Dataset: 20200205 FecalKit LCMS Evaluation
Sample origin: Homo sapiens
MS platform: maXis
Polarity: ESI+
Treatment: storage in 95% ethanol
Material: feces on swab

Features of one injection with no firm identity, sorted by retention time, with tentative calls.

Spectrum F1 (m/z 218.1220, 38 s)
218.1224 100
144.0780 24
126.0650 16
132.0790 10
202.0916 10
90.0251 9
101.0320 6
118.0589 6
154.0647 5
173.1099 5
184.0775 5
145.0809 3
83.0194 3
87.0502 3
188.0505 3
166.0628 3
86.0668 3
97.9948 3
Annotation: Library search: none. Formula: undetermined.

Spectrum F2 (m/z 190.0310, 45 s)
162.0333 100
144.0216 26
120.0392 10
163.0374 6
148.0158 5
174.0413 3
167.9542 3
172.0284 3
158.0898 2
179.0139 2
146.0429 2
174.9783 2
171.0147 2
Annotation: Reads as calcium adduct ion (CaC6H13NOCl+). Confidence 0.62.

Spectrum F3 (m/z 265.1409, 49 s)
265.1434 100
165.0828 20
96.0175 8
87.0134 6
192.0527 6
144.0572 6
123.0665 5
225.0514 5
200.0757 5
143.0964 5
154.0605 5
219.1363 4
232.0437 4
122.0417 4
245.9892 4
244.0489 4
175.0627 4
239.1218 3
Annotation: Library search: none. Formula: undetermined. Small ions: 154.0605 C6H8N3O2+, 123.0665 C5H7N4+.

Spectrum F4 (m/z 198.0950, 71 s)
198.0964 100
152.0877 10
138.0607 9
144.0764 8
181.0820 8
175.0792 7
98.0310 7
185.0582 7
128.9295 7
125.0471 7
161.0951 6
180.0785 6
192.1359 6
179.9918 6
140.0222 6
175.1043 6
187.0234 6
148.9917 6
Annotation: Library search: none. Formula: undetermined. Losses from the precursor: CH2O2 to 152.0877. Small ions: 144.0764 C5H10N3O2+.

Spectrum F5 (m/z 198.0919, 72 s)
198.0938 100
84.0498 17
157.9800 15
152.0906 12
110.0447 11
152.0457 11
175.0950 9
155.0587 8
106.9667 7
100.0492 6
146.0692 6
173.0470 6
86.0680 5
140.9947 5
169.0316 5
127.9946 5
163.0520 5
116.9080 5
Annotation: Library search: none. Formula: undetermined.

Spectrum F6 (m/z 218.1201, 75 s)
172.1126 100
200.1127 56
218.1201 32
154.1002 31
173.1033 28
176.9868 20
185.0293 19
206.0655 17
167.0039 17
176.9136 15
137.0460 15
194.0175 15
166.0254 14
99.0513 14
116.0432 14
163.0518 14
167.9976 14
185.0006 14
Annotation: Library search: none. Formula: undetermined. Losses from the precursor: CH2O2 to 172.1126.

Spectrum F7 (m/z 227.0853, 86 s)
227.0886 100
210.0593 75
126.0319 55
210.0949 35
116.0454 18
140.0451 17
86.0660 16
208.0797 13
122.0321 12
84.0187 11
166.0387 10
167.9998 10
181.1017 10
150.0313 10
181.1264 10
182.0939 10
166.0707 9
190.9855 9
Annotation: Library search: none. Formula: undetermined. Losses from the precursor: C2H8NO4P to 86.0660.

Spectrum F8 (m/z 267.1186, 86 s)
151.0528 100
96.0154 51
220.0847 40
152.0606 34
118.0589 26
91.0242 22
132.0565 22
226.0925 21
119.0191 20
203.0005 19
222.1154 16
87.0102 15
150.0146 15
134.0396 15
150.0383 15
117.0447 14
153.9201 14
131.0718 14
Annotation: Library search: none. Formula: undetermined.

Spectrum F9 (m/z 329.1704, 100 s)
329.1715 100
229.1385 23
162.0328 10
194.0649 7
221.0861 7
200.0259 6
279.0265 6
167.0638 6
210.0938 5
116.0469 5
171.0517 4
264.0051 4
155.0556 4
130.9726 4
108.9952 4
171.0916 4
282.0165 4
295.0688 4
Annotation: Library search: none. Formula: undetermined.

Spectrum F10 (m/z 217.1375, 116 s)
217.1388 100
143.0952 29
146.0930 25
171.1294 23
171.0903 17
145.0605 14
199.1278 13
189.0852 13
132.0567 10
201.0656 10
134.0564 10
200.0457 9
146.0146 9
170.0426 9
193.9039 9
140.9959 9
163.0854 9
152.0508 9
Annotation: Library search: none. Formula: undetermined.

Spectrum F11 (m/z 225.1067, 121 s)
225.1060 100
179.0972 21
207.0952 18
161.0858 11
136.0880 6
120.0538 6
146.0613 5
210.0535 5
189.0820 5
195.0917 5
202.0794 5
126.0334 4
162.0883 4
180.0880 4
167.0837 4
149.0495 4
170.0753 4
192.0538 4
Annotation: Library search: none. Formula: undetermined. Losses from the precursor: H2O to 207.0952.

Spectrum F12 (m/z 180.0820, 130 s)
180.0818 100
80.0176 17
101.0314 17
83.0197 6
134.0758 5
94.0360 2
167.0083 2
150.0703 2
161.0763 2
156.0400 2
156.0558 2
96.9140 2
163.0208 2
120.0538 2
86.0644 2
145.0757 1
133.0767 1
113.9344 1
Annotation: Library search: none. Formula: undetermined. Losses from the precursor: CH2O to 150.0703, CH2O2 to 134.0758.

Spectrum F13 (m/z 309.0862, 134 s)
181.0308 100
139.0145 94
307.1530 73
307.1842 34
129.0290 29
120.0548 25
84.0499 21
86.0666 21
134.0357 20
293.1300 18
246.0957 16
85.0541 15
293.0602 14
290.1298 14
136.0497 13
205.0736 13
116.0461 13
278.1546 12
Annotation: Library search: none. Formula: undetermined. Small ions: 120.0548 C6H6N3+.

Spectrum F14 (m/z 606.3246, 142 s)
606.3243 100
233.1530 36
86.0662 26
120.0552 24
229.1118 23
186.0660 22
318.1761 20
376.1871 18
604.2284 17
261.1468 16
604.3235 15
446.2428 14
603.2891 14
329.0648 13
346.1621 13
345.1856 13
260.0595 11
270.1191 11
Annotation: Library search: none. Formula: undetermined. Small ions: 120.0552 C6H6N3+.

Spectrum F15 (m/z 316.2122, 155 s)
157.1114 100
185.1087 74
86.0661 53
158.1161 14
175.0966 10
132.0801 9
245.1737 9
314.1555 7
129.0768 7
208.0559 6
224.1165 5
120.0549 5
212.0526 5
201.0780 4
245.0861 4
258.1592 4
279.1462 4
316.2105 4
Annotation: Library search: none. Formula: undetermined. Small ions: 120.0549 C6H6N3+.

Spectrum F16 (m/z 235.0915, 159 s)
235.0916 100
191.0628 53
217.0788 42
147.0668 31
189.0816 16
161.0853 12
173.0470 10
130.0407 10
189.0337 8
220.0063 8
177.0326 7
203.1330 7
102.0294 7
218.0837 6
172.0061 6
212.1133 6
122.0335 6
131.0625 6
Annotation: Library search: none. Formula: undetermined. Losses from the precursor: H2O to 217.0788.

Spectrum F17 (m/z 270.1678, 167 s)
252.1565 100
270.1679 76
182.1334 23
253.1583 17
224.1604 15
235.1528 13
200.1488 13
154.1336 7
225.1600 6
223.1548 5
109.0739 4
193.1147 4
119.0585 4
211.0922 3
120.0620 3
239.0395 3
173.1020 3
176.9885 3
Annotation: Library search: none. Formula: undetermined. Losses from the precursor: H2O to 252.1565, CH2O2 to 224.1604. Small ions: 154.1336 C8H16N3+.

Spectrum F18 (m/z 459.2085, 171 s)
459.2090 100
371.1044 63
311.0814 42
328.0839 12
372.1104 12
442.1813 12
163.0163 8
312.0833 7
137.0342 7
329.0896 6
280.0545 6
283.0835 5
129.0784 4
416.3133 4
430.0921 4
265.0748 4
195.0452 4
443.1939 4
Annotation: Ion formula probably C23H31N4O4S+. Confidence 0.68.
Peaks:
  459.2090 precursor
  442.1813 C23H28N3O4S+ loss of NH3
  371.1044 C19H19N2O4S+ loss of C4H12N2
  311.0814 C12H15N4O4S+
  283.0835 C14H11N4O3+
  265.0748 C11H13N4O2S+
  163.0163 C4H7N2O3S+
  137.0342 C6H5N2O2+

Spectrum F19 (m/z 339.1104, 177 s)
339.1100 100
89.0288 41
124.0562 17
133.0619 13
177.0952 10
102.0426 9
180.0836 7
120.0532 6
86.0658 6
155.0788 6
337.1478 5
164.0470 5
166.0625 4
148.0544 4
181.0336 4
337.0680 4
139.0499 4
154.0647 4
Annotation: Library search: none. Formula: undetermined. Small ions: 139.0499 C6H7N2O2+.

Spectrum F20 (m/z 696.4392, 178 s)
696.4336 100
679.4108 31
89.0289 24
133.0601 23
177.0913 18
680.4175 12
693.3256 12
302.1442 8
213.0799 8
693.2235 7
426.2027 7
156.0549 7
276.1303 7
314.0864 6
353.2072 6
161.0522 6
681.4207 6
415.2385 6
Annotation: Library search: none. Formula: undetermined. Losses from the precursor: NH3 to 679.4108. Small ions: 156.0549 C9H6N3+.

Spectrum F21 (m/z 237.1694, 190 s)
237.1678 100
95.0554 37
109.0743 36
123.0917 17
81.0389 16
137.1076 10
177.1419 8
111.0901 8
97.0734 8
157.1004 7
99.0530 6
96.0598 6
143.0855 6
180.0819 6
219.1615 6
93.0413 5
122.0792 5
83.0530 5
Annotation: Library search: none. Formula: undetermined. Small ions: 137.1076 C8H13N2+, 123.0917 C7H11N2+.

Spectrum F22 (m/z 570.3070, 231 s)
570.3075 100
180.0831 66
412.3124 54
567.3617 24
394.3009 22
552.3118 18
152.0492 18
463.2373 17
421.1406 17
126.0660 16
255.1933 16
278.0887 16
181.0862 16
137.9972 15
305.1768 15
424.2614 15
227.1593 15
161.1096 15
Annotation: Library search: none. Formula: undetermined. Small ions: 126.0660 C5H8N3O+.

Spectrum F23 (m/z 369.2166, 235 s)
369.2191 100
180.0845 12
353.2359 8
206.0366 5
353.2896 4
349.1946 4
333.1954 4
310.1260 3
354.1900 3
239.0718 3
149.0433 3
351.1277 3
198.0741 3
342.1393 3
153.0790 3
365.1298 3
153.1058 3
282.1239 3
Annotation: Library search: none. Formula: undetermined.

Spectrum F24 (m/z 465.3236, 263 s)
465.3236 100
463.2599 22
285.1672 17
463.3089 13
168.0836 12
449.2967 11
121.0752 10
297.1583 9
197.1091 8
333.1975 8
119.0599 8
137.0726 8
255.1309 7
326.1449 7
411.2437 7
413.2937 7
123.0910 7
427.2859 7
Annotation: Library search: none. Formula: undetermined. Small ions: 123.0910 C7H11N2+, 121.0752 C7H9N2+, 119.0599 C7H7N2+.

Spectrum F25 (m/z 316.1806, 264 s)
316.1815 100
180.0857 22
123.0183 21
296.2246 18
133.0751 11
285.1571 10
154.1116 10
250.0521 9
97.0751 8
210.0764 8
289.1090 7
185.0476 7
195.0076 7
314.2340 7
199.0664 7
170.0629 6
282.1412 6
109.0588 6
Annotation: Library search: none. Formula: undetermined.
